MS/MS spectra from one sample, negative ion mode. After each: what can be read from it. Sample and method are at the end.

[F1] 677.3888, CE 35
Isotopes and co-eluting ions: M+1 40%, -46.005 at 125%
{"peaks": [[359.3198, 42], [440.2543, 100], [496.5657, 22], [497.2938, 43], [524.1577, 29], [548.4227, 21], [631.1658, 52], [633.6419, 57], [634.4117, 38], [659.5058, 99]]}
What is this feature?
Ion formula probably C37H57O11-. A better scan would help confirm this. Much of the strong signal is not assigned to this ion. RT = 4817 s

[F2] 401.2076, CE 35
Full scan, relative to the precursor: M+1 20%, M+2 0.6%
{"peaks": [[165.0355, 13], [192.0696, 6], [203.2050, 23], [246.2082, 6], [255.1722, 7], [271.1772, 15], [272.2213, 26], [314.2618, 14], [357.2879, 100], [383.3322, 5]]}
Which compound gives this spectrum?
Ion formula C22H29N2O5-; adduct and structure open. A better scan would help confirm this. Much of the strong signal is not assigned to this ion. RT = 4738 s

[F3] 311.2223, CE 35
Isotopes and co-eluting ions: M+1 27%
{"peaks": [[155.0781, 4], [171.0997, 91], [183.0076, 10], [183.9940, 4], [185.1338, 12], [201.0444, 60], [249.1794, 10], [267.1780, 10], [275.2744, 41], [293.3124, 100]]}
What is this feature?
Ion formula probably C18H31O4-. Much of the strong signal is not assigned to this ion. RT = 4747 s

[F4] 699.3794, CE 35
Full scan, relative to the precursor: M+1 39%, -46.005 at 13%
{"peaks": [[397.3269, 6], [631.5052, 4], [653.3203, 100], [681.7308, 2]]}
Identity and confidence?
Formula: undetermined. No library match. RT = 4837 s

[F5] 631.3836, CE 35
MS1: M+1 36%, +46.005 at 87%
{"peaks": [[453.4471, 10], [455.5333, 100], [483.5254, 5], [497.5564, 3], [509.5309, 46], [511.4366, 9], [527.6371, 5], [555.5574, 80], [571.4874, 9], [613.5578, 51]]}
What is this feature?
Ion formula probably C36H55O9-. This ion alone may not settle the call. Much of the strong signal is not assigned to this ion. RT = 4819 s

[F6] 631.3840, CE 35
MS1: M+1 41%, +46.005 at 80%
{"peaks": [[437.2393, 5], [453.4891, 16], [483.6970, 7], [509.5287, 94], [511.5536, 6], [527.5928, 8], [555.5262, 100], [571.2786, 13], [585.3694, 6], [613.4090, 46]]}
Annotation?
Ion formula probably C36H55O9-. This ion alone may not settle the call. Much of the strong signal is not assigned to this ion. RT = 4817 s

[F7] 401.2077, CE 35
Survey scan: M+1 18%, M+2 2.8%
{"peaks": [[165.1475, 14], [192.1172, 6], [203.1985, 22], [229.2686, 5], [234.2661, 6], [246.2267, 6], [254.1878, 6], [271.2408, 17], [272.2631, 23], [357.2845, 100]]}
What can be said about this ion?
Ion formula C22H29N2O5-; adduct and structure open. A better scan would help confirm this. Much of the strong signal is not assigned to this ion. RT = 4743 s

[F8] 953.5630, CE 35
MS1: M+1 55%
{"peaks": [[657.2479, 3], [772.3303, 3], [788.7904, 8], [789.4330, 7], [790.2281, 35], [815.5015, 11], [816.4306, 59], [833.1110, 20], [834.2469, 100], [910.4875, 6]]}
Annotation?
Ion formula probably C46H87N2O14P2-. This ion alone may not settle the call. Much of the strong signal is not assigned to this ion. RT = 4791 s

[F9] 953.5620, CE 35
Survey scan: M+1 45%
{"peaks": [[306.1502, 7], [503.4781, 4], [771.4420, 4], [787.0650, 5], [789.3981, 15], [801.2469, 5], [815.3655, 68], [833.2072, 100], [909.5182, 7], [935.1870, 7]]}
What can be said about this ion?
Ion formula probably C46H87N2O14P2-. This ion alone may not settle the call. Much of the strong signal is not assigned to this ion. RT = 4788 s

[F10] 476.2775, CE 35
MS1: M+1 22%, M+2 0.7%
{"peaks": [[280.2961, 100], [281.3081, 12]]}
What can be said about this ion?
Ion formula C23H43NO7P-; adduct and structure open. A better scan would help confirm this. RT = 4784 s

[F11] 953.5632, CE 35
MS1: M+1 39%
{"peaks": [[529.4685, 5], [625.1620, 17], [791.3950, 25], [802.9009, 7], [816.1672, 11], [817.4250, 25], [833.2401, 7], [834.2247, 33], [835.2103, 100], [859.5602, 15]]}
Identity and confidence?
Ion formula probably C46H87N2O14P2-. This ion alone may not settle the call. Much of the strong signal is not assigned to this ion. RT = 4797 s

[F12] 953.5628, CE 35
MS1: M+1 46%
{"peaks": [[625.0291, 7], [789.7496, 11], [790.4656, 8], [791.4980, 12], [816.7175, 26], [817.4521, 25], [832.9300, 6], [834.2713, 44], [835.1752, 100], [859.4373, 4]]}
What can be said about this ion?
Ion formula probably C46H87N2O14P2-. This ion alone may not settle the call. Much of the strong signal is not assigned to this ion. RT = 4794 s

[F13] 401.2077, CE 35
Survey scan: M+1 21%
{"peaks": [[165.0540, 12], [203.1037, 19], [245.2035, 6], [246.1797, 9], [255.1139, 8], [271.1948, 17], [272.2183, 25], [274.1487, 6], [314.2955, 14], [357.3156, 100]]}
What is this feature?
Ion formula C22H29N2O5-; adduct and structure open. A better scan would help confirm this. Much of the strong signal is not assigned to this ion. RT = 4741 s

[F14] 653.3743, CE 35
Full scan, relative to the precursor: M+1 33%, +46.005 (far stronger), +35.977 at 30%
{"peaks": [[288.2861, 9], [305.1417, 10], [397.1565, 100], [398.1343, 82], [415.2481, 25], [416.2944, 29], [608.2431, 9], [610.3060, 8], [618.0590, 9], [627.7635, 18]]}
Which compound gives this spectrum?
Ion formula probably C31H57O14-. A better scan would help confirm this. Much of the strong signal is not assigned to this ion. RT = 4742 s

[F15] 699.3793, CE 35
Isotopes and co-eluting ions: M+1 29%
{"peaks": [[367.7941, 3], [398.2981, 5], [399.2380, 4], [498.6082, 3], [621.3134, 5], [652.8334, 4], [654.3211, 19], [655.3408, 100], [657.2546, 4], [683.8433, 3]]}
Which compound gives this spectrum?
Ion formula probably C32H59O16-. This ion alone may not settle the call. Much of the strong signal is not assigned to this ion. RT = 4739 s

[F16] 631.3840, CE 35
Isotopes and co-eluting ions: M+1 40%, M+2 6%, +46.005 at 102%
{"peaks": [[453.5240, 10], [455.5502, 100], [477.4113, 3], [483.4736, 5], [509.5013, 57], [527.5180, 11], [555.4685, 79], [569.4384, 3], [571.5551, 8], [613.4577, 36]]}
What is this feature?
Ion formula probably C36H55O9-. This ion alone may not settle the call. Much of the strong signal is not assigned to this ion. RT = 4821 s

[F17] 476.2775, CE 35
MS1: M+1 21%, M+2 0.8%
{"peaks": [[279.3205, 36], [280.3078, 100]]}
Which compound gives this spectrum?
Ion formula C23H43NO7P-; adduct and structure open. A better scan would help confirm this. Much of the strong signal is not assigned to this ion. RT = 4786 s

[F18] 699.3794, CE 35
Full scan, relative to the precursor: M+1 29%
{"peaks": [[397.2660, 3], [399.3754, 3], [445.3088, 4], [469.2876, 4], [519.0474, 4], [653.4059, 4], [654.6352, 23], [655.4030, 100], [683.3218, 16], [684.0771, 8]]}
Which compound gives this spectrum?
Ion formula probably C32H59O16-. This ion alone may not settle the call. Much of the strong signal is not assigned to this ion. RT = 4736 s

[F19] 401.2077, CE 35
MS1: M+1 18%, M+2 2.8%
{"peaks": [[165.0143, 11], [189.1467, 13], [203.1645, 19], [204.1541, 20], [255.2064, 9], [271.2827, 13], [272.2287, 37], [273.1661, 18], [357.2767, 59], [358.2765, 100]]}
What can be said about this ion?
Ion formula C22H29N2O5-; adduct and structure open. A better scan would help confirm this. Much of the strong signal is not assigned to this ion. RT = 4744 s

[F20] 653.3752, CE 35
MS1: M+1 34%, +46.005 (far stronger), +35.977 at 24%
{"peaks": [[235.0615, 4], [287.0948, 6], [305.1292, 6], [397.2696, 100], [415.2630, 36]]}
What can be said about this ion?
Ion formula probably C31H57O14-. A better scan would help confirm this. Much of the strong signal is not assigned to this ion. RT = 4736 s

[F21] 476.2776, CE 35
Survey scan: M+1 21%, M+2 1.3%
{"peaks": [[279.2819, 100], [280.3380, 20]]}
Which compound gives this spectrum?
Ion formula C23H43NO7P-; adduct and structure open. A better scan would help confirm this. RT = 4778 s

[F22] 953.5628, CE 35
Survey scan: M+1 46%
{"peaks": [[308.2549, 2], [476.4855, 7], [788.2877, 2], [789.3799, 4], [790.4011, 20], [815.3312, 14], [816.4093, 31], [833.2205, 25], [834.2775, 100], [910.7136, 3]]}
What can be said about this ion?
Ion formula probably C46H87N2O14P2-. This ion alone may not settle the call. Much of the strong signal is not assigned to this ion. RT = 4793 s

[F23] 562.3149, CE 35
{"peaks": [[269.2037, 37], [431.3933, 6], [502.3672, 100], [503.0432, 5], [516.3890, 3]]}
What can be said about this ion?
Ion formula probably C27H49NO9P-. Much of the strong signal is not assigned to this ion. The spectrum may be mixed. RT = 4745 s

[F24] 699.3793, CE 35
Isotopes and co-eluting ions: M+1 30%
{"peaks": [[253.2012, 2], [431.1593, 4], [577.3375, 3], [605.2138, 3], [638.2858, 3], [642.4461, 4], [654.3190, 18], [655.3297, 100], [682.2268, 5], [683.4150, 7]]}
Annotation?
Ion formula probably C32H59O16-. This ion alone may not settle the call. Much of the strong signal is not assigned to this ion. RT = 4741 s

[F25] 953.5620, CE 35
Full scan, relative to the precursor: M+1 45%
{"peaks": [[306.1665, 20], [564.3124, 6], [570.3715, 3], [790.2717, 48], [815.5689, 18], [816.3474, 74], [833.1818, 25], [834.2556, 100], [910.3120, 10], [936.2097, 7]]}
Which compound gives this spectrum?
Ion formula probably C46H87N2O14P2-. This ion alone may not settle the call. Much of the strong signal is not assigned to this ion. RT = 4788 s

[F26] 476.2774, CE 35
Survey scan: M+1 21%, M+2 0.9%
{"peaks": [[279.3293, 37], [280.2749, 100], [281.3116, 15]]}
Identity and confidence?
Ion formula C23H43NO7P-; adduct and structure open. A better scan would help confirm this. RT = 4789 s

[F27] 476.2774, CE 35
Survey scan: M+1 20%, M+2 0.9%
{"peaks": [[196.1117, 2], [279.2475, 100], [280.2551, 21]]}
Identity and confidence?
Ion formula C23H43NO7P-; adduct and structure open. A better scan would help confirm this. RT = 4803 s

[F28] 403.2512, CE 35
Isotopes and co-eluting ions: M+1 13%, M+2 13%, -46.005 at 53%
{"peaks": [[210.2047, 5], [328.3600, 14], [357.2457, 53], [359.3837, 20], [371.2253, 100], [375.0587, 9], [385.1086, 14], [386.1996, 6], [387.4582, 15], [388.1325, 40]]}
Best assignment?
Precursor loses CH4O to 371.2253, CH2O2 to 357.2457. Formula: undetermined. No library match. RT = 4808 s

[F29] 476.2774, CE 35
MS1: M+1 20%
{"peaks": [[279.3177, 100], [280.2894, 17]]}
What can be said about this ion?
Ion formula C23H43NO7P-; adduct and structure open. A better scan would help confirm this. Much of the strong signal is not assigned to this ion. RT = 4805 s

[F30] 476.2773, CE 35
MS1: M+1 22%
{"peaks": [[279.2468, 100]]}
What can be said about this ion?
Likely the lipid LPE 18:2 (C23H44NO7P, [M-H]-). A better scan would help confirm this. RT = 4751 s

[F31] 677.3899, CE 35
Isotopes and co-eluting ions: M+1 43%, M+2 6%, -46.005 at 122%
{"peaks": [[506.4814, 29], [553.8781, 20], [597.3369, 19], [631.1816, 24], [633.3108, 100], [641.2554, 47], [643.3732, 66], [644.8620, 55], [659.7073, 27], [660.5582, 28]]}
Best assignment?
Ion formula probably C37H57O11-. A better scan would help confirm this. Much of the strong signal is not assigned to this ion. RT = 4814 s

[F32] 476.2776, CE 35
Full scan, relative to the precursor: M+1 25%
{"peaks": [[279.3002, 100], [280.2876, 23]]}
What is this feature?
Ion formula C23H43NO7P-; adduct and structure open. A better scan would help confirm this. RT = 4776 s

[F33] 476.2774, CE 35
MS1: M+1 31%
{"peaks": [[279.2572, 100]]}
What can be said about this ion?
Likely formula C23H44NO7P ([M-H]-, ion C23H43NO7P-). A better scan would help confirm this. RT = 4773 s

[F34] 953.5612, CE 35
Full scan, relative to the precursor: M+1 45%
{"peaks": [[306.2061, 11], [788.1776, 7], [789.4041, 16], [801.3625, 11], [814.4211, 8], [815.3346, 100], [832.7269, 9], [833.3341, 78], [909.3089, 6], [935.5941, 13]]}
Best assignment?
Ion formula probably C46H87N2O14P2-. This ion alone may not settle the call. Much of the strong signal is not assigned to this ion. RT = 4785 s

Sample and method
Listed for the study as a whole: Petroselinum crispum, blank sample
Instrument: LTQ-FT (Thermo Fisher Scientific)
Run details: organism: Petroselinum crispum; treatment: cultivation shelf grown; tissue: root; cultivar: Paramount
Project: LC-MS analysis of parsley
